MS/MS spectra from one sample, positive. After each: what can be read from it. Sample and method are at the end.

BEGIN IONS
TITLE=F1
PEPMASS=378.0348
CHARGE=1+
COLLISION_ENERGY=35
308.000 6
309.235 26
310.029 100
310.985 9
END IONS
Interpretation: Reads as inorganic or metal-containing ion. This scan alone may not settle the call. Retention time: 432 s.

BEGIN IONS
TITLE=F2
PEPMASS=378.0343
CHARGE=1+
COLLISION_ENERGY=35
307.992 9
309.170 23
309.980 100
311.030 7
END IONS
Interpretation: Reads as inorganic or metal-containing ion. Retention time: 430 s.

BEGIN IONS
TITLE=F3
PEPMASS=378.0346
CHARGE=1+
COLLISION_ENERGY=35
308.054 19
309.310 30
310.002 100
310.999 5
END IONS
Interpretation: Reads as inorganic or metal-containing ion. This scan alone may not settle the call. Retention time: 428 s.

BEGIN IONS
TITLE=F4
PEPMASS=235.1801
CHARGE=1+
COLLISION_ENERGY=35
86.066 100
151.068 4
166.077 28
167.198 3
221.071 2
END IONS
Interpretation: Best ion formula, uncertain: C14H23N2O+. Some main peaks are unassigned, so the spectrum may be mixed. Retention time: 430 s.

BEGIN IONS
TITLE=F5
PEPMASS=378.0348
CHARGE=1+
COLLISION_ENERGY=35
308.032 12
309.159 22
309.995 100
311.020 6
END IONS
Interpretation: Reads as inorganic or metal-containing ion. This scan alone may not settle the call. Retention time: 426 s.

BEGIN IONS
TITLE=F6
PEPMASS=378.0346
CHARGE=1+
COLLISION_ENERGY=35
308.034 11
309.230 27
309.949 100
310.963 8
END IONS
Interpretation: Reads as inorganic or metal-containing ion. This scan alone may not settle the call. Retention time: 433 s.

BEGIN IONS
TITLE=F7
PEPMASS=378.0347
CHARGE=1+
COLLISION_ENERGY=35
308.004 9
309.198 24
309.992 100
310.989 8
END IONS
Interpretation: Reads as inorganic or metal-containing ion. This scan alone may not settle the call. Retention time: 424 s.

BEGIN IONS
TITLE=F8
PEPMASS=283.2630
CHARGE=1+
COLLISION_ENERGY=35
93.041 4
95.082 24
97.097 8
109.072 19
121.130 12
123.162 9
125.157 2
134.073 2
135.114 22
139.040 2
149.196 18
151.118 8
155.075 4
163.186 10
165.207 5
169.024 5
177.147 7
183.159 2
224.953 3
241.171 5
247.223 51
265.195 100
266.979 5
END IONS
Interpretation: Best ion formula, uncertain: C18H35O2+. The call may need more than this one scan. Some main peaks are unassigned, so the spectrum may be mixed. Retention time: 429 s.

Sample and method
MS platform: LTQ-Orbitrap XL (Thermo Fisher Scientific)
Sample metadata: a blank or control run
Study: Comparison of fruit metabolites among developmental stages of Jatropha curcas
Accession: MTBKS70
